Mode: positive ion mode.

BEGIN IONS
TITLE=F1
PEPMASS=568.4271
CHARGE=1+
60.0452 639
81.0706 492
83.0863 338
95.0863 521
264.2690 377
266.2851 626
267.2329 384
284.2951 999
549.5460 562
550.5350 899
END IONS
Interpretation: Small ions: 95.0863 C7H11+, 83.0863 C6H11+, 81.0706 C6H9+. Elutes at 14.0 min.

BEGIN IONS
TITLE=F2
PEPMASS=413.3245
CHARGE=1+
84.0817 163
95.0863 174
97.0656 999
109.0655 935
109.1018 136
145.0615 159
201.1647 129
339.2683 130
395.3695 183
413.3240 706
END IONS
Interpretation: Small ions: 145.0615 C5H9N2O3+, 109.1018 C8H13+, 109.0655 C7H9O+, 97.0656 C6H9O+, 95.0863 C7H11+, 84.0817 C5H10N+. Possible markers: 84.0817 (lysine or pipecolate immonium). Elutes at 14.0 min.

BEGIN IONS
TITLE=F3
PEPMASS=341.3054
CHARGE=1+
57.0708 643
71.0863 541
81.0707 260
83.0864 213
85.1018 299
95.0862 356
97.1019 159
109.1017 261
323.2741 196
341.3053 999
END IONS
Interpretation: Probably MG 18:0, C21H42O4, as [M+H-H2O]+. Elutes at 14.0 min.
Peak formulas, by exact mass: 57.0708 = C4H9+; 71.0863 = C5H11+; 81.0707 = C6H9+; 83.0864 = C6H11+; 85.1018 = C6H13+; 95.0862 = C7H11+; 97.1019 = C7H13+; 109.1017 = C8H13+; 341.3053 = precursor

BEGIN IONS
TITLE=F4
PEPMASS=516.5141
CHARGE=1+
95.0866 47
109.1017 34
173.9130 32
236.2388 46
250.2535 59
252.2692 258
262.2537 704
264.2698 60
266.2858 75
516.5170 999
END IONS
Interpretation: Probably Cer 35:1;O2, C35H69NO3, as [M+H-2H2O]+. Elutes at 14.0 min.
Peak formulas, by exact mass: 95.0866 = C7H11+; 109.1017 = C8H13+; 236.2388 = C16H30N+; 250.2535 = C17H32N+; 252.2692 = C17H34N+; 262.2537 = C18H32N+; 264.2698 = C18H34N+; 266.2858 = C18H36N+; 516.5170 = precursor

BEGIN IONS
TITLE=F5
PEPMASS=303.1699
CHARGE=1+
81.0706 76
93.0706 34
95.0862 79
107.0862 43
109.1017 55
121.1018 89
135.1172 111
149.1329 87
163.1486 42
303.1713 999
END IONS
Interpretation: Ion formula probably C17H23N2O3+. The call may need more than this one scan. Elutes at 14.0 min.
Peak formulas, by exact mass: 81.0706 = C6H9+; 93.0706 = C7H9+; 95.0862 = C7H11+; 107.0862 = C8H11+; 109.1017 = C8H13+; 121.1018 = C9H13+; 135.1172 = C10H15+; 149.1329 = C11H17+; 163.1486 = C12H19+; 303.1713 = precursor
Ranked candidates for C17H22N2O3 [M+H]+: CCC1=C(C)C(=O)NC1=Cc1[nH]c(C)c(CCC(=O)O)c1C: 18%; CCC1=C(CC)C(=Cc2[nH]cc(CCC(=O)O)c2C)NC1=O: 3%; CCC1=C(C)C(=O)NC1=Cc1cc(C)c(CCCC(=O)O)[nH]1: 3%; none of these: 76%

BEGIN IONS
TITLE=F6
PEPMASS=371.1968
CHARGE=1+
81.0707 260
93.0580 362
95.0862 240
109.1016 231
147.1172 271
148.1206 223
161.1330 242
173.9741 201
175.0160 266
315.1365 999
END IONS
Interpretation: Neutral losses: C4H8 to 315.1365. Small ions: 161.1330 C12H17+, 147.1172 C11H15+, 109.1016 C8H13+, 95.0862 C7H11+, 81.0707 C6H9+. Elutes at 14.0 min.

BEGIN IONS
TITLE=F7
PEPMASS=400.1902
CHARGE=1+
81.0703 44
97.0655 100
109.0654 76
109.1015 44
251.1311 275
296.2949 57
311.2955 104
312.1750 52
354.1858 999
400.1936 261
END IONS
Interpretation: Neutral losses: CH2O2 to 354.1858. Ranked ion formulas (unconfirmed): C26H26NO3+, score 0.61; C18H30N3O5S+, score 0.39. The first would be C26H25NO3 as [M+H]+. Under C26H26NO3+: main product ions: 354.1858 C25H24NO+, 312.1750 C23H22N+, 109.1015 C8H13+, 109.0654 C7H9O+, 97.0655 C6H9O+, 81.0703 C6H9+. Elutes at 14.0 min.

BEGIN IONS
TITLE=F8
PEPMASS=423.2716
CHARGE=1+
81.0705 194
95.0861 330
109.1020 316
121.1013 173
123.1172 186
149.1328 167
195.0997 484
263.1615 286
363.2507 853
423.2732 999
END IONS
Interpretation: Ion C22H40NaO6+, likely [M+Na]+ of C22H40O6; structure open. Elutes at 14.0 min.
Peak formulas, by exact mass: 81.0705 = C6H9+; 95.0861 = C7H11+; 109.1020 = C8H13+; 121.1013 = C9H13+; 123.1172 = C9H15+; 149.1328 = C11H17+; 195.0997 = C9H16NaO3+; 423.2732 = precursor

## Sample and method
Source given for the study: cereal vinegar sediment (food)
Mass spectrometer: Q Exactive HF-X
Study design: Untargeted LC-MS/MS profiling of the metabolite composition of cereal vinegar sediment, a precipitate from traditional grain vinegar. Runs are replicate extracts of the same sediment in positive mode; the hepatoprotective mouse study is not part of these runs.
Material: cereal vinegar sediment
Method: positive mode, HSS T3, Q Exactive HF-X
Extract: 80% methanol
Dataset: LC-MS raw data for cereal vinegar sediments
